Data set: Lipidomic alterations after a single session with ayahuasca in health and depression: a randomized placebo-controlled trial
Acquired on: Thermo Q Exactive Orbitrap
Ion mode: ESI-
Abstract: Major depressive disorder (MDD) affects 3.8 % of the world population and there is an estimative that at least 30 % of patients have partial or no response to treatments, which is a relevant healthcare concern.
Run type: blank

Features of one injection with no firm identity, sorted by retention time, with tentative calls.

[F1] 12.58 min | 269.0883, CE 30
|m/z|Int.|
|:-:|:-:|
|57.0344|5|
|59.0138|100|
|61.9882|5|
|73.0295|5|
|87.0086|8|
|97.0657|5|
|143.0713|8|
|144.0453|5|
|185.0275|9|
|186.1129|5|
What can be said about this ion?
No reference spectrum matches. Formula candidates: C9H17O9- 0.60; C10H13N4O5- 0.08. Under C9H17O9-: main product ions: 143.0713 C7H11O3-, 97.0657 C6H9O-, 87.0086 C3H3O3-, 73.0295 C3H5O2-, 59.0138 C2H3O2-, 57.0344 C3H5O-. The spectrum may be mixed.

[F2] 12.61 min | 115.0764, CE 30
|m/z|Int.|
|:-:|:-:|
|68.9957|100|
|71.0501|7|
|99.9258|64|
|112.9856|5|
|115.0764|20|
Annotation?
C6H11O2-; most likely C6H12O2 as [M-H]-. No structure assigned. Some main peaks are unassigned, so the spectrum may be mixed.

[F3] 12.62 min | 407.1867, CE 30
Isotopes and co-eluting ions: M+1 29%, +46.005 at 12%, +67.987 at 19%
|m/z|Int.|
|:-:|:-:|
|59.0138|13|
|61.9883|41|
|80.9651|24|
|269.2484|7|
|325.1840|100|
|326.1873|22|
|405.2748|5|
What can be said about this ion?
Likely metal adduct ion. (p = 0.52)

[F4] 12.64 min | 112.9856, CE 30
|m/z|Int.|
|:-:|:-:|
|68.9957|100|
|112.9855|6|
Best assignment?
[M-H]- of C2HF3O2; a weak lead is Trifluoroacetic acid, O=C(O)C(F)(F)F or something close to it. Likely class: Carboxylic acids and derivatives. (p = 0.52).
Assigned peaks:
112.9855 precursor
68.9957 CF3- (loss of CO2)
Structure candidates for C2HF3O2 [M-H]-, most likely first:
Trifluoroacetic acid, O=C(O)C(F)(F)F (49%)
none of these (51%)

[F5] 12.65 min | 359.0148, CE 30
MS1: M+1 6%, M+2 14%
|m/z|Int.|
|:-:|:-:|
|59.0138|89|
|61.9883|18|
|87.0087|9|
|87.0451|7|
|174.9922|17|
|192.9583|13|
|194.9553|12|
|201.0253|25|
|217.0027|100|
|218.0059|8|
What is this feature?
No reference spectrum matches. Formula: undetermined. By mass alone: 87.0451 C4H7O2-, 87.0087 C3H3O3-, 59.0138 C2H3O2-.

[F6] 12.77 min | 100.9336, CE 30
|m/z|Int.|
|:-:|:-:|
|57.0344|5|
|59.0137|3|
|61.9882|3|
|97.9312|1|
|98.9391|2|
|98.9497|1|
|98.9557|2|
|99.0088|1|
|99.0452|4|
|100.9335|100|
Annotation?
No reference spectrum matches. Formula: undetermined.

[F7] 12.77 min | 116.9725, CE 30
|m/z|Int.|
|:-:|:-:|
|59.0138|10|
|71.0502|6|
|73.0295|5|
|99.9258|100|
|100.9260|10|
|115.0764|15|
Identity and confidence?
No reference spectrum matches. Formula: undetermined. The spectrum may be mixed.

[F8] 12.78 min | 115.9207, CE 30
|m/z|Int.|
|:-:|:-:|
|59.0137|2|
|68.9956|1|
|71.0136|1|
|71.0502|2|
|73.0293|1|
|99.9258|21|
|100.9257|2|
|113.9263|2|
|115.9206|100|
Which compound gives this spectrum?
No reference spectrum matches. Formula: undetermined.

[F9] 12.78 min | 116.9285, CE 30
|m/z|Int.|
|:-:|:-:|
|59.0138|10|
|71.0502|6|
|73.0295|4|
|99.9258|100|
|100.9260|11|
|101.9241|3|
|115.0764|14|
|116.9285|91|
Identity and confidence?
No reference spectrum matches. Formula: undetermined. The spectrum may be mixed.

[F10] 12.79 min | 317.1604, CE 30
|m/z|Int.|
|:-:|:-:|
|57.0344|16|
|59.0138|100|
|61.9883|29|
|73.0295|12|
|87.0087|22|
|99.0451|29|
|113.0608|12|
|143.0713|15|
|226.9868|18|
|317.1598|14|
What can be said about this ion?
Ion formula probably C15H25O7-. (p = 0.83) The spectrum may be mixed.
Assigned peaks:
317.1598 precursor
143.0713 C7H11O3- (loss of C8H14O4)
113.0608 C6H9O2-
99.0451 C5H7O2-
87.0087 C3H3O3-
73.0295 C3H5O2-
59.0138 C2H3O2-
57.0344 C3H5O-

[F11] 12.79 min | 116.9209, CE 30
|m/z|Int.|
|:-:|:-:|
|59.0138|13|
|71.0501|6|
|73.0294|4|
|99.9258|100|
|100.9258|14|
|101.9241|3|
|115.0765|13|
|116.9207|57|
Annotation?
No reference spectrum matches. Formula: undetermined. The spectrum may be mixed.

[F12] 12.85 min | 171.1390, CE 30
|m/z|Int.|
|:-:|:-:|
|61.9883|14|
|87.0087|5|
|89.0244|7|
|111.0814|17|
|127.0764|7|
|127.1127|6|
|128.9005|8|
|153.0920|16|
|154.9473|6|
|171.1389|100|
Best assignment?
Ion formula C10H19O2-; adduct and structure open. Possibly formed in the source. The spectrum may be mixed.

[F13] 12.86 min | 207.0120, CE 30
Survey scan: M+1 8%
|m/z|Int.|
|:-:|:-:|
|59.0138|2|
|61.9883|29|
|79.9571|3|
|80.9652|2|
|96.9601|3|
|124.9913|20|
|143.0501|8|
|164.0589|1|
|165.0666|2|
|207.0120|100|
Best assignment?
Ion formula C10H7O3S-; adduct and structure open.

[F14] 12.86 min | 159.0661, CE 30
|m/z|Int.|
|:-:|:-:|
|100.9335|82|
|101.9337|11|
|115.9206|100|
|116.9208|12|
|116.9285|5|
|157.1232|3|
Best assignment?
Likely inorganic or metal-containing ion. (p = 0.80) The spectrum may be mixed.

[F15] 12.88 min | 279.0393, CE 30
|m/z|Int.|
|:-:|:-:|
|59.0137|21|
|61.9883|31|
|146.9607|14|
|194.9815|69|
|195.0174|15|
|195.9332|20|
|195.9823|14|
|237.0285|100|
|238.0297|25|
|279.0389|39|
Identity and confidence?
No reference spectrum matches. Formula candidates: C8H12N2O7P- 0.13; C9H12ClN2O6- 0.11. Neutral losses: C2H2O to 237.0285. By mass alone: 59.0137 C2H3O2-.
